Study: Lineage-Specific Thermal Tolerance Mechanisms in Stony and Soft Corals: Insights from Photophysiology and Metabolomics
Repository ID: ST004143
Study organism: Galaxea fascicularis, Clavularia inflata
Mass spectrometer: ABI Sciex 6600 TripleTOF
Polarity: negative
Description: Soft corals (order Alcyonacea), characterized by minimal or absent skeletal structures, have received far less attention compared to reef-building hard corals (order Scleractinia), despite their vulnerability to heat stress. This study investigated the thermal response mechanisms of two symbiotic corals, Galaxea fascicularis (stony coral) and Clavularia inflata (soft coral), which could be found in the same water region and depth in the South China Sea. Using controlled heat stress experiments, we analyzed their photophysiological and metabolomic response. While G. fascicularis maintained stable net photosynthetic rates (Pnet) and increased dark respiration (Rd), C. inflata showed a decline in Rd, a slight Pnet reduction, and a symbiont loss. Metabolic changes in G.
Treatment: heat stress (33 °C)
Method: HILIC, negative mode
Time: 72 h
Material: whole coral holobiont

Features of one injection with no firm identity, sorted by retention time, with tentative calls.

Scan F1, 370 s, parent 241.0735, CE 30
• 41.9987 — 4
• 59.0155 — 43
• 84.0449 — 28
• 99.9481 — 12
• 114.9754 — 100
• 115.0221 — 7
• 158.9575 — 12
Ion formula probably C8H15O8-. What was isolated is the M+2 isotope of that ion. The spectrum may be mixed.

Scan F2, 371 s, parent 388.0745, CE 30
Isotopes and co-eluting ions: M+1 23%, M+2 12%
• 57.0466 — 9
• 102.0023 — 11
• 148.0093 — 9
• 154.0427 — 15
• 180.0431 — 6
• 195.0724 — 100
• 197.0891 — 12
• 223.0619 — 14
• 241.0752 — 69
By mass alone: 57.0466 C2H5N2-. Candidate ion formulas, none certain: C13H18N5O5S2- (score 0.36, explains 100%).

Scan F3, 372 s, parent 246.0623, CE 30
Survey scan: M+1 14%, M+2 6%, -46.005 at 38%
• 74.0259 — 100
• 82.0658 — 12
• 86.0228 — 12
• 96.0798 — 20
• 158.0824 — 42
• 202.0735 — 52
Mass differences fit CO2 to 202.0735. By mass alone: 82.0658 C5H8N-.

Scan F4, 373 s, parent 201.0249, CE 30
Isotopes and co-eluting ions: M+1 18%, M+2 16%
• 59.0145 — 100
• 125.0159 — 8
By mass alone: 59.0145 C2H3O2-.

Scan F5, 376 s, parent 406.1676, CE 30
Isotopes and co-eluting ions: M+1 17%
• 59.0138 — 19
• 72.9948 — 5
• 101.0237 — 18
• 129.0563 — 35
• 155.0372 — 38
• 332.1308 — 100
By mass alone: 129.0563 C6H9O3-, 59.0138 C2H3O2-. Candidate ion formulas, none certain: C21H28NO5S- (score 0.17, explains 93%).

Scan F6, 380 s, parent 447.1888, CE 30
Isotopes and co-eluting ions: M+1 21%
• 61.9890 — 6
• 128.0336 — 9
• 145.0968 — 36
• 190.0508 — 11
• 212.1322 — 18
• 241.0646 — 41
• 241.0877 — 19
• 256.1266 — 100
No annotation.

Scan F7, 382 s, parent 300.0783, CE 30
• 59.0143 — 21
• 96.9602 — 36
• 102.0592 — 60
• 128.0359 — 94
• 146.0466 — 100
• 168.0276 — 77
By mass alone: 128.0359 C5H6NO3-, 59.0143 C2H3O2-.

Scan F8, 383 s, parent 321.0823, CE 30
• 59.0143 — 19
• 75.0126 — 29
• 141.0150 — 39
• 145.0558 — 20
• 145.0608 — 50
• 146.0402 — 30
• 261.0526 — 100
By mass alone: 145.0608 C5H9N2O3-, 59.0143 C2H3O2-.

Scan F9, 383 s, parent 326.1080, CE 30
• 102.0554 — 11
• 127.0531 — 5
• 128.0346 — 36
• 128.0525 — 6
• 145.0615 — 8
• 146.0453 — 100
Ion formula probably C11H20NO10-. (p = 0.68).
Fragment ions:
- 102.0554 = C4H8NO2-
- 128.0346 = C5H6NO3-
- 146.0453 = C5H8NO4-
Chance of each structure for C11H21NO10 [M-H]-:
- NC(CCC(=O)OC(O)C(O)C(O)C(O)C(O)CO)C(=O)O, p=0.11
- NC(CCC(=O)O)C(=O)OC(O)C(O)C(O)C(O)C(O)CO (in silico), p=0.05
- none of these, p=0.84

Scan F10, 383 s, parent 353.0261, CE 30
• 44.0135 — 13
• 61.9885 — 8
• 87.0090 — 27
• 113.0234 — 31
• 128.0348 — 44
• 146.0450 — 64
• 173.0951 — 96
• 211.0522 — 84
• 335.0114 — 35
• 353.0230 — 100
By mass alone: 128.0348 C5H6NO3-, 87.0090 C3H3O3-. The spectrum may be mixed.

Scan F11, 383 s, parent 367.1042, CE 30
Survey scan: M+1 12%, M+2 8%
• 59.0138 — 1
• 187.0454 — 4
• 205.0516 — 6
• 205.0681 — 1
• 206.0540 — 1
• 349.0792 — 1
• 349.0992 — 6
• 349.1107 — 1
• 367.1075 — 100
Mass differences fit C6H10O5 to 205.0516. By mass alone: 59.0138 C2H3O2-.

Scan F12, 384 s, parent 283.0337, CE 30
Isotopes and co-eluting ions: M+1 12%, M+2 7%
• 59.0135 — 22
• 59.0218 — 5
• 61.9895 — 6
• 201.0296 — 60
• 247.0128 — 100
Mass differences fit 2 H2O to 247.0128. By mass alone: 59.0135 C2H3O2-. Candidate ion formulas, none certain: C7H12N2O8P- (score 0.18, explains 91%).

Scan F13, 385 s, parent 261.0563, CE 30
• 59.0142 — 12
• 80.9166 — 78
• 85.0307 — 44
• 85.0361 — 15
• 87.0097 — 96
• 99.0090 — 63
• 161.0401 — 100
By mass alone: 99.0090 C4H3O3-, 87.0097 C3H3O3-, 85.0307 C4H5O2-, 59.0142 C2H3O2-.

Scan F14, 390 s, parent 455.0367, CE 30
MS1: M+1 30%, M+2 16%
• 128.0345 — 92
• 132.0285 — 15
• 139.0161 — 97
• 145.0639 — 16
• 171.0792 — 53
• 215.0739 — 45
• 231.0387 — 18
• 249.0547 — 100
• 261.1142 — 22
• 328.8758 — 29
Unassigned.

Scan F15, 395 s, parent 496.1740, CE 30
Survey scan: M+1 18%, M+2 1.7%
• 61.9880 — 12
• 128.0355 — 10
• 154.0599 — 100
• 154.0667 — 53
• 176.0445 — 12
By mass alone: 128.0355 C5H6NO3-. Candidate ion formulas, none certain: C22H30N3O8S- (score 0.08, explains 100%).

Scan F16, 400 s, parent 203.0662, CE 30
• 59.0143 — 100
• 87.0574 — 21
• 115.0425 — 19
Ion formula probably C7H11N2O5-. (p = 0.57) The spectrum may be mixed.
Fragment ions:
- 59.0143 = C2H3O2-
- 87.0574 = C3H7N2O-

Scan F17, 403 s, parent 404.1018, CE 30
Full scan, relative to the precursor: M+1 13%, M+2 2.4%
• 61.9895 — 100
Candidate ion formulas, none certain: C16H22NO9S- (score 0.50, explains 75%).

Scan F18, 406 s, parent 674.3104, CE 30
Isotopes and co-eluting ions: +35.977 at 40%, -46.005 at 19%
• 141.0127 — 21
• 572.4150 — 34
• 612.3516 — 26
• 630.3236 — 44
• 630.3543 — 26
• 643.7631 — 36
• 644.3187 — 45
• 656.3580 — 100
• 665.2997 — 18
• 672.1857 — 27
Mass differences fit CO2 to 630.3236.

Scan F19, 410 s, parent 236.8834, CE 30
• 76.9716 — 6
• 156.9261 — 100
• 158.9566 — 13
Ion formula probably CHO8S3-. This ion alone may not settle the call. (p = 0.73).
Fragment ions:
- 156.9261 = CHO5S2- loss of SO3

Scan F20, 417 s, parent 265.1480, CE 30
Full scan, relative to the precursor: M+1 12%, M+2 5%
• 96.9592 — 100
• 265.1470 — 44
Ion C12H25O4S-, likely [M-H]- of C12H26O4S; structure open. Likely class: Organic sulfuric acids and derivatives. (p = 0.81).
Fragment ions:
- 96.9592 = HO4S-
- 265.1470 = precursor
Chance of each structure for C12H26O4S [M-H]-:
- dodecan-6-yl hydrogen sulfate, CCCCCCC(CCCCC)OS(=O)(=O)O, p=0.15
- dodecan-5-yl hydrogen sulfate, CCCCCCCC(CCCC)OS(=O)(=O)O, p=0.07
- Dodecyl sulfate, CCCCCCCCCCCCOS(=O)(=O)O, p=0.06
- 2-methylundecyl hydrogen sulfate, CCCCCCCCCC(C)COS(=O)(=O)O, p=0.05
- 7-methylundecyl hydrogen sulfate, CCCCC(C)CCCCCCOS(=O)(=O)O, p=0.05
- none of these, p=0.62

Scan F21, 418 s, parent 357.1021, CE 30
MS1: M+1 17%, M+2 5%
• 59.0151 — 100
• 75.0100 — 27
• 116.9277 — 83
Ion formula probably C12H21O12-. This ion alone may not settle the call.

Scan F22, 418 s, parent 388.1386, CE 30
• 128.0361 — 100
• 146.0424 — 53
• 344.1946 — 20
Composition C20H22NO7-; not identified further. (p = 0.96).
Fragment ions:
- 128.0361 = C5H6NO3-

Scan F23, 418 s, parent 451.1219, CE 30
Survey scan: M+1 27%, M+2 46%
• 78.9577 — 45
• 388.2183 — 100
Ion formula probably C15H28ClO13-. This ion alone may not settle the call. Much of the strong signal is not assigned to this ion.

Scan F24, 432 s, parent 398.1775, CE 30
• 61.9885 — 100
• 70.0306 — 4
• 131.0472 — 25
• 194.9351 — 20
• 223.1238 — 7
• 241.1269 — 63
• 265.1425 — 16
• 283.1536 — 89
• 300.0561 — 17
No annotation. The spectrum may be mixed.

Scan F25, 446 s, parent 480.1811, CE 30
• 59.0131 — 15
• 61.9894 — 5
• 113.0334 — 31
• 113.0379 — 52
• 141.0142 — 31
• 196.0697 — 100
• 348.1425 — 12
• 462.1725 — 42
Ion formula probably C18H30N3O12-. (p = 0.63).
Fragment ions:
- 59.0131 = C2H3O2-
- 462.1725 = C18H28N3O11- loss of H2O
Chance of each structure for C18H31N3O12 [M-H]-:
- CC(=O)NC1C(NC(=O)CC(N)C(=O)O)OC(COC2OC(C)C(O)C(O)C2O)C(O)C1O, p=0.46
- none of these, p=0.54

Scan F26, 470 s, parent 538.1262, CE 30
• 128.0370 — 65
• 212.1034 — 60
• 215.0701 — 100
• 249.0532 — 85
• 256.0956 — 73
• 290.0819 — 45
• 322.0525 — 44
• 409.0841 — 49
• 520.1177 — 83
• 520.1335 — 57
Mass differences fit H2O to 520.1177, C5H7NO3 to 409.0841. Candidate ion formulas, none certain: C23H22F2N3O10- (score 0.19, explains 87%); C26H24N3O8S- (score 0.08, explains 87%).

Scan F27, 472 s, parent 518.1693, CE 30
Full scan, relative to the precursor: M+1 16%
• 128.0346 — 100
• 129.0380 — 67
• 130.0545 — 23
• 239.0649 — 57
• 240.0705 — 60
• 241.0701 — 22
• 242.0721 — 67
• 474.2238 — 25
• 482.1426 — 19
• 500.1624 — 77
Mass differences fit H2O to 500.1624.

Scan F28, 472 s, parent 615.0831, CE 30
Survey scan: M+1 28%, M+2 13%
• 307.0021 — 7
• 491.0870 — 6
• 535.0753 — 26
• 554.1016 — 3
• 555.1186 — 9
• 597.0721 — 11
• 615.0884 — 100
Mass differences fit H2O to 597.0721. Candidate ion formulas, none certain: C23H21F2N4O12S- (score 0.49, explains 100%); C32H18F3N2O6S- (score 0.49, explains 100%).

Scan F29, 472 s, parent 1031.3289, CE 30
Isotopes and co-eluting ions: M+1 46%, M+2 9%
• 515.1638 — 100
Ion C40H55N8O24-, likely [2M-H]- of C20H28N4O12; structure open. This ion alone may not settle the call. (p = 0.79)

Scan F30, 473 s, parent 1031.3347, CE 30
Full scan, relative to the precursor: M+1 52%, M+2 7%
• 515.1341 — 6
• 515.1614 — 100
Ion C40H55N8O24-, likely [2M-H]- of C20H28N4O12; structure open. This ion alone may not settle the call. (p = 0.73)

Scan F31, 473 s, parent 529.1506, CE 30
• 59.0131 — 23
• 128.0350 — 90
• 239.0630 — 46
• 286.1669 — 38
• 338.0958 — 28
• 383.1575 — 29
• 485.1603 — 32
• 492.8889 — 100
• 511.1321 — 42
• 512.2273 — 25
Mass differences fit CO2 to 485.1603. By mass alone: 128.0350 C5H6NO3-, 59.0131 C2H3O2-. The spectrum may be mixed.

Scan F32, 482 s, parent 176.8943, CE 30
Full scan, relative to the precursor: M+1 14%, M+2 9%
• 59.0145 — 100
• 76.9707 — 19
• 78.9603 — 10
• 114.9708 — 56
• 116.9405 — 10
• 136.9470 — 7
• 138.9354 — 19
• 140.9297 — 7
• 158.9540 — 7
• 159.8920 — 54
Likely inorganic or metal-containing ion. (p = 0.80)

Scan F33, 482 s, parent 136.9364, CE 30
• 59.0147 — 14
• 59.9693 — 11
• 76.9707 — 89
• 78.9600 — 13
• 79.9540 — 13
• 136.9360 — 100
Likely inorganic or metal-containing ion. (p = 0.80)

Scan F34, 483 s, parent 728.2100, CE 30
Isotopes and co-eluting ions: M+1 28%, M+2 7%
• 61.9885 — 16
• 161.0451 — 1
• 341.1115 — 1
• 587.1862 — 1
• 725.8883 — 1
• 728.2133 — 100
Candidate ion formulas, none certain: C35H39NO14P- (score 0.23, explains 89%); C42H34NO11- (score 0.15, explains 89%).
